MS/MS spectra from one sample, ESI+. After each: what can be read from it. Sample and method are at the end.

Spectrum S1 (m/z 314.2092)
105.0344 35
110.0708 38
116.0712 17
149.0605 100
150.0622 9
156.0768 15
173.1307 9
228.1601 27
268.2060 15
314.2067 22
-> Ion formula C15H28N3O4+; adduct and structure open. This scan alone may not settle the call. RT 67 s.
Annotated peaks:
  105.0344 = C7H5O+
  110.0708 = C5H8N3+
  116.0712 = C5H10NO2+ loss of C10H18N2O2
  149.0605 = C9H9O2+ loss of C6H19N3O2
  156.0768 = C6H10N3O2+ loss of C9H18O2
  173.1307 = C8H17N2O2+ loss of C7H11NO2
  228.1601 = C12H22NO3+ loss of C3H6N2O
  268.2060 = C14H26N3O2+ loss of CH2O2
  314.2067 = C15H28N3O4+ precursor

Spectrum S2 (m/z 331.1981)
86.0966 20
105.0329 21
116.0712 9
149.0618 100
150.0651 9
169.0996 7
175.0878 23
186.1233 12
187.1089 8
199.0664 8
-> Tentative composition C14H27N4O5+. This spectrum alone may not be enough to confirm it. RT 54 s.
Annotated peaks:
  86.0966 = C5H12N+
  105.0329 = C5H3N3+•
  116.0712 = C5H10NO2+
  149.0618 = C9H9O2+ loss of C5H18N4O3
  169.0996 = C8H13N2O2+ loss of C6H14N2O3
  175.0878 = C10H11N2O+ loss of C4H16N2O4
  187.1089 = C8H15N2O3+ loss of C6H12N2O2

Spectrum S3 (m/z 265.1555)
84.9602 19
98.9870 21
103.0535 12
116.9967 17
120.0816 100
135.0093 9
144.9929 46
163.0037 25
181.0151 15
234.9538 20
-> Likely formula C14H20N2O3 ([M+H]+, ion C14H21N2O3+). Much of the strong signal is not assigned to this ion. RT 101 s.

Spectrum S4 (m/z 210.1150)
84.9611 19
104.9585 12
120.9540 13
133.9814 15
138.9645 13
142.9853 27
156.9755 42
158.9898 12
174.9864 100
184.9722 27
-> Tentative composition C11H16NO3+. Much of the strong signal is not assigned to this ion. RT 88 s.

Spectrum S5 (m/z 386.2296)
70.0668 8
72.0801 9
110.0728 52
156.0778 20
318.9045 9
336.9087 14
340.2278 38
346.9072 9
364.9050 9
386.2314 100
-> Formula candidates: C18H32N3O6+ (51% of fragment height). Top candidate: [M+H]+ of C18H31N3O6. Under C18H32N3O6+: peaks explained: 340.2278 C17H30N3O4+, 156.0778 C6H10N3O2+, 110.0728 C5H8N3+, 72.0801 C4H10N+, 70.0668 C4H8N+. RT 109 s.

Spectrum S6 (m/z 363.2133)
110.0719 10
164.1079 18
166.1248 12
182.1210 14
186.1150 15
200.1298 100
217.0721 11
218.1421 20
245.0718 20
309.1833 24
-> Tentative composition C16H31N2O7+. RT 63 s.
Annotated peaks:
  164.1079 = C10H14NO+ loss of C6H17NO6
  166.1248 = C10H16NO+ loss of C6H15NO6
  186.1150 = C9H16NO3+ loss of C7H15NO4
  200.1298 = C10H18NO3+ loss of C6H13NO4
  217.0721 = C9H13O6+ loss of C7H18N2O
  218.1421 = C13H18N2O+•
  309.1833 = C16H25N2O4+ loss of 3 H2O
Structure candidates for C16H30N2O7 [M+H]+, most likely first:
  0.17 CC(C)C(NC(=O)C(NCC1(O)OCCC(O)C1O)C(C)C)C(=O)O (in silico)
  0.83 not listed

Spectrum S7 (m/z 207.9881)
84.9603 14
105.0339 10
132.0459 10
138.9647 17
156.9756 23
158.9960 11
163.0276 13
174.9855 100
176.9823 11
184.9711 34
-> Likely inorganic or metal-containing ion. RT 74 s.

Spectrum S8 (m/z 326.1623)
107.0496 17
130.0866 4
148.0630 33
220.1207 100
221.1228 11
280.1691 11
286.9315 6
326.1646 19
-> Tentative composition C17H20N5O2+. RT 111 s.
Annotated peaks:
  107.0496 = C7H7O+
  130.0866 = C6H12NO2+ loss of C11H8N4
  148.0630 = C6H6N5+ loss of C11H14O2
  220.1207 = C10H14N5O+ loss of C7H6O
  326.1646 = C17H20N5O2+ precursor
Structure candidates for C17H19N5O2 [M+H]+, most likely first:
  0.43 4-[[[9-(oxan-2-yl)purin-6-yl]amino]methyl]phenol, Oc1ccc(CNc2ncnc3c2ncn3C2CCCCO2)cc1
  0.03 2-[[[9-(oxan-2-yl)purin-6-yl]amino]methyl]phenol, Oc1ccccc1CNc1ncnc2c1ncn2C1CCCCO1
  0.54 not listed

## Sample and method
Sample origin: Homo sapiens
MS platform: impact
Run details: method: C18 RP-UHPLC, positive mode, Bruker Maxis Impact; material: Stool
Project: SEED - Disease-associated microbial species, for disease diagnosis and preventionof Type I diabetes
